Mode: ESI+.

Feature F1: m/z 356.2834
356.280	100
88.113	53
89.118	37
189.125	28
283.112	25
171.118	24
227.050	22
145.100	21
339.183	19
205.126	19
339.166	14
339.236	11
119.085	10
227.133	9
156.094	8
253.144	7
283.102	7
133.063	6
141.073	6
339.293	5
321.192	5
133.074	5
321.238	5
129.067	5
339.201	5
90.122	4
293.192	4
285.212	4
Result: By mass alone: 119.085 C9H11+, 88.113 C5H14N+. Elutes at 1.2 min.

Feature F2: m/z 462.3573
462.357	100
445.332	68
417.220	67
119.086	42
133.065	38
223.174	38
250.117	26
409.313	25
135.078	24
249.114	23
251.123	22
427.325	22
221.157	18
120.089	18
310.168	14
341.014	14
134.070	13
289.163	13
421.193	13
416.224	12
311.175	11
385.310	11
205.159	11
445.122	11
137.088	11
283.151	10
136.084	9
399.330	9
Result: Composition C28H48NO4+; not identified further. This scan alone may not settle the call. Elutes at 1.2 min.

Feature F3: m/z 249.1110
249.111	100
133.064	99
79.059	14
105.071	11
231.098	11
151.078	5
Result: Tentative formulas, best first: C14H17O4+, score 0.76. The first would be C14H16O4 as [M+H]+. If C14H17O4+: fragment formulas: 133.064 C9H9O+, 105.071 C8H9+. Elutes at 1.2 min.

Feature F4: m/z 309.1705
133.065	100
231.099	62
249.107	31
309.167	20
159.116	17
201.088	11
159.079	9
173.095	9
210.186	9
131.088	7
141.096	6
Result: Ion formula probably C17H25O5+. This scan alone may not settle the call. Elutes at 1.2 min.

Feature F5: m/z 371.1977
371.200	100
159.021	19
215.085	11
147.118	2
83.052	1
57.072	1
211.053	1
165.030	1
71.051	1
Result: Reads as metal adduct ion. Elutes at 1.2 min.

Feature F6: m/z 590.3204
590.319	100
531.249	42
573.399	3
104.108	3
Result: Precursor loses C3H9N to 531.249. Tentative formulas, best first: C30H50NNaO7P+, score 0.34. Elutes at 1.3 min.

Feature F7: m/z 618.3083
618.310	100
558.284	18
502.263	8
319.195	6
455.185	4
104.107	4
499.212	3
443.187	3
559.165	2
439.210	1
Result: By mass alone: 104.107 C5H14NO+. Often a marker: 104.107 (choline); isomers are possible. Tentative formulas, best first: C36H44NO8+, score 0.11. Elutes at 1.3 min.

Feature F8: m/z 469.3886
469.390	100	C28H53O5+ (precursor)
433.370	83	C28H49O3+ (2 H2O lost)
415.360	80	C28H47O2+ (3 H2O lost)
349.168	21
291.233	20
397.349	16	C28H45O+ (H8O4 lost)
451.379	11	C28H51O4+ (H2O lost)
367.360	10	C24H47O2+
349.351	9
405.382	6
263.240	4
245.227	3	C18H29+
Result: Ion C28H53O5+, likely [M+H]+ of C28H52O5; structure open. Elutes at 1.4 min.

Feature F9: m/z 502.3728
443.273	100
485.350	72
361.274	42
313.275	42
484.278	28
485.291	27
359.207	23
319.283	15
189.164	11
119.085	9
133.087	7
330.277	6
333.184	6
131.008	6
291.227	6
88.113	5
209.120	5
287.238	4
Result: Ion formula probably C27H52NO7+. Elutes at 1.5 min.

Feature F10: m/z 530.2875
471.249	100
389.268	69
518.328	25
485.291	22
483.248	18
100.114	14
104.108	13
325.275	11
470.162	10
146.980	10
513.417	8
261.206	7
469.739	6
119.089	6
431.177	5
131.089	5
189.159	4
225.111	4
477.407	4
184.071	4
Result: Ion formula probably C26H45NO8P+. This scan alone may not settle the call. Elutes at 1.5 min.

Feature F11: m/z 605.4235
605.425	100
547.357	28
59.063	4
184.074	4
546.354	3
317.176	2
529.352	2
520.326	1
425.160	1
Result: Composition C30H62NaO10+; not identified further. Another ion of the same compound would help confirm this. Elutes at 1.5 min.

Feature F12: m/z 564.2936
547.272	100	C33H39O7+ (NH3 lost)
564.296	48	C33H42NO7+ (precursor)
119.087	32
413.197	14	C24H29O6+
279.125	12	C15H19O5+
133.067	8
482.740	5
Result: Ion formula probably C33H42NO7+. Elutes at 1.5 min.

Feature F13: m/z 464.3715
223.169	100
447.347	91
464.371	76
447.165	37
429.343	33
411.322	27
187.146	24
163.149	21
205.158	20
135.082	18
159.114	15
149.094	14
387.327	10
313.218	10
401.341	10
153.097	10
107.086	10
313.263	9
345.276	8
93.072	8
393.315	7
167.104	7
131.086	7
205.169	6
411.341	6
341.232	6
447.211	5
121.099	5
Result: Precursor loses NH3 to 447.347. By mass alone: 163.149 C12H19+, 135.082 C9H11O+, 131.086 C10H11+, 107.086 C8H11+. Elutes at 1.5 min.

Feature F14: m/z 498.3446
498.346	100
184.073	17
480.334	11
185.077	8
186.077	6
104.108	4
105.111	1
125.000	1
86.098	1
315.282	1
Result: Precursor loses H2O to 480.334. By mass alone: 104.108 C5H14NO+. Often a marker: 104.108 (choline); isomers are possible. Elutes at 1.5 min.

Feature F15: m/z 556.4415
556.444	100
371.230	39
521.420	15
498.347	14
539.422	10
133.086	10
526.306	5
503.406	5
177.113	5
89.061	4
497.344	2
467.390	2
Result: Tentatively Octaethylene glycol monododecyl ether, CCCCCCCCCCCCOCCOCCOCCOCCOCCOCCOCCOCCO or a related isomer (C28H58O9, [M+NH4]+). Elutes at 1.6 min.

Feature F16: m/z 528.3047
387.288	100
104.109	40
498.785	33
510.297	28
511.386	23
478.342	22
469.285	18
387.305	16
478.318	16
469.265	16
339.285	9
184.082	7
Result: Precursor loses H2O to 510.297, C2H8NO4P to 387.288. Elutes at 1.6 min.

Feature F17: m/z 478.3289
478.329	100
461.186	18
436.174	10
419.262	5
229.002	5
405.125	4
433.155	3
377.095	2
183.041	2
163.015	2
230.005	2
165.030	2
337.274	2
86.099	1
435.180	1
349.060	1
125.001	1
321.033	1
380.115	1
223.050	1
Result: Ion formula probably C24H49NO6P+. The call may need more than this one scan. Elutes at 1.6 min.

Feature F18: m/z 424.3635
239.149	100	C10H23O6+
424.364	83	C22H50NO6+ (precursor)
407.338	43	C22H47O6+ (NH3 lost)
133.086	22
89.060	14
177.112	6
Result: Likely Laureth-5, CCCCCCCCCCCCOCCOCCOCCOCCOCCO or a close isomer (C22H46O6, [M+NH4]+). Class: Organooxygen compounds. Elutes at 1.7 min.
Ranked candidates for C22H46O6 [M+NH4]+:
Laureth-5, CCCCCCCCCCCCOCCOCCOCCOCCOCCO 78%
CCCCCCCCCCC(C)OCCOCCOCCOCCOCCO 4%
other 18%

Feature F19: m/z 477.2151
435.171	100	C19H33O7P2+ (C3H6 lost)
229.003	62	C5H11O6P2+
477.216	61	C22H39O7P2+ (precursor)
183.041	26
165.031	19	C5H10O4P+
379.110	13	C15H25O7P2+ (C7H14 lost)
147.021	8	C5H8O3P+
417.169	6
Result: Ion formula probably C22H39O7P2+. Class: Benzene and substituted derivatives. Elutes at 1.8 min.

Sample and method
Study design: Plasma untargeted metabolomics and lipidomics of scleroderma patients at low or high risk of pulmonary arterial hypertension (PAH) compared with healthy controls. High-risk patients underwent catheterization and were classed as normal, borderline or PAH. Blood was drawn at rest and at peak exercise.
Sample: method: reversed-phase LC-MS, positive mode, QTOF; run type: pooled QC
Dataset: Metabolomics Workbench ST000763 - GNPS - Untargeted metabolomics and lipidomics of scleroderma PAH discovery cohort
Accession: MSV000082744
